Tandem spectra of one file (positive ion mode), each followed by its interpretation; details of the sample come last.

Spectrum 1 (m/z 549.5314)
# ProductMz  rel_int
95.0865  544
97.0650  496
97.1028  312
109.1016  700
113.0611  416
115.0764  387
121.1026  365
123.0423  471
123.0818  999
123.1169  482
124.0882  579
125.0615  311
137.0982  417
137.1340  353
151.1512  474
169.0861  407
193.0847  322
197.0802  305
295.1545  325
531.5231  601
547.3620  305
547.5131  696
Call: Losses from the precursor: H2O to 531.5231. Low-mass fragments fit 137.1340 C10H17+, 121.1026 C9H13+, 113.0611 C6H9O2+, 109.1016 C8H13+, 97.1028 C7H13+, 95.0865 C7H11+. tR 10.6 min.

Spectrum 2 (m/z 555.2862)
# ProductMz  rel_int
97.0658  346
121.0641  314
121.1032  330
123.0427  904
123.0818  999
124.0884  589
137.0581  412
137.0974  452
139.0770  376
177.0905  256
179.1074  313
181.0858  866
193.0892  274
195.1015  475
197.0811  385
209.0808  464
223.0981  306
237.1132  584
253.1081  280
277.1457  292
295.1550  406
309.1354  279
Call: Low-mass fragments fit 137.0974 C9H13O+. tR 10.4 min.

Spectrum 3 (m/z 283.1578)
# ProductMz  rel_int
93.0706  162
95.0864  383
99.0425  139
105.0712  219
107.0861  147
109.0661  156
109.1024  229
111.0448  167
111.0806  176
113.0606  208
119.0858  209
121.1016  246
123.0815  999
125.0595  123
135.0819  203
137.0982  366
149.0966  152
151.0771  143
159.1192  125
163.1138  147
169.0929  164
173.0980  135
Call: Ion formula probably C15H23O5+. tR 10.5 min.
Annotated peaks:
- 173.0980: C12H13O+
- 151.0771: C9H11O2+
- 149.0966: C10H13O+
- 135.0819: C9H11O+
- 125.0595: C7H9O2+
- 121.1016: C9H13+
- 119.0858: C9H11+
- 113.0606: C6H9O2+
- 111.0806: C7H11O+
- 111.0448: C6H7O2+
- 109.1024: C8H13+
- 109.0661: C7H9O+
- 107.0861: C8H11+
- 105.0712: C8H9+
- 99.0425: C5H7O2+
- 95.0864: C7H11+
- 93.0706: C7H9+

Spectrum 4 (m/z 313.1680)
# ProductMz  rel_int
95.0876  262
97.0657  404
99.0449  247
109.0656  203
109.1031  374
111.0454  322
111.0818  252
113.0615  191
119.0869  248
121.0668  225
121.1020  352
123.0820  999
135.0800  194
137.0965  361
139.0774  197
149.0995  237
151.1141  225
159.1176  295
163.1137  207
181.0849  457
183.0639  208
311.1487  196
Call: Losses from the precursor: C6H10O5 to 151.1141. Low-mass fragments fit 159.1176 C12H15+, 121.1020 C9H13+, 111.0818 C7H11O+, 111.0454 C6H7O2+. tR 10.5 min.

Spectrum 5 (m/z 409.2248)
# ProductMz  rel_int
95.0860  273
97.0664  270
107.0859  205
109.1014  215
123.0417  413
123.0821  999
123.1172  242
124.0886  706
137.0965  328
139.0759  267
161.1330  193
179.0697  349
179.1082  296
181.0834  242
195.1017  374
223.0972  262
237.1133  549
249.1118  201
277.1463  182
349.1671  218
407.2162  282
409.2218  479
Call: Candidate ion formulas, none certain: C23H29N4O3+, score 0.12. Low-mass fragments fit 161.1330 C12H17+, 123.1172 C9H15+, 109.1014 C8H13+, 107.0859 C8H11+, 97.0664 C6H9O+, 95.0860 C7H11+. tR 10.5 min.

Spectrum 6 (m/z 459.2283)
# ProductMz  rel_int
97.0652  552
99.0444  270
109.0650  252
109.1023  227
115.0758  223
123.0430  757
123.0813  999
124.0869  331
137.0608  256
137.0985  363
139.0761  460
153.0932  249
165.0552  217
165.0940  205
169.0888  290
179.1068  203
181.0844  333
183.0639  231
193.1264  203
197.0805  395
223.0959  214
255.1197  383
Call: Low-mass fragments fit 109.1023 C8H13+. tR 10.4 min.

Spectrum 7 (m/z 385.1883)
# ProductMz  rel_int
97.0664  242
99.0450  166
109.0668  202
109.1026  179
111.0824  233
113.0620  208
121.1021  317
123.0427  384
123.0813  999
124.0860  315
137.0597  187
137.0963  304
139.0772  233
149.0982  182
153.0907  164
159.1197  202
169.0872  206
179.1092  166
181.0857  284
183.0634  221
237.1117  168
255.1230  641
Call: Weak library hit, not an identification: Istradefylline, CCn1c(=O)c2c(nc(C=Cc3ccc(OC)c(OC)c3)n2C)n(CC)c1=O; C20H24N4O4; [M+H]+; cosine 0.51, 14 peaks. Low-mass fragments fit 121.1021 C9H13+, 109.1026 C8H13+, 97.0664 C6H9O+. tR 10.5 min.

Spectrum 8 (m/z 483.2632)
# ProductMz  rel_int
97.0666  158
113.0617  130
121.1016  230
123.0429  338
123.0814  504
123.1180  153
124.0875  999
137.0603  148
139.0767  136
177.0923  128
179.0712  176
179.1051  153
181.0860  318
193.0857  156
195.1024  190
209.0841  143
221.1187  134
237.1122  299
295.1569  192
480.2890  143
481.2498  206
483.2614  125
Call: Low-mass fragments fit 123.1180 C9H15+, 121.1016 C9H13+. tR 10.6 min.

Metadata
Organism or sample type: Homo sapiens
MS platform: maXis
Run details: material: feces (swab extract); method: C18 RP-UHPLC, positive ESI, Bruker maXis Impact HD; extract: 90% ethanol, resuspended in 50% methanol
Data set: feeding study
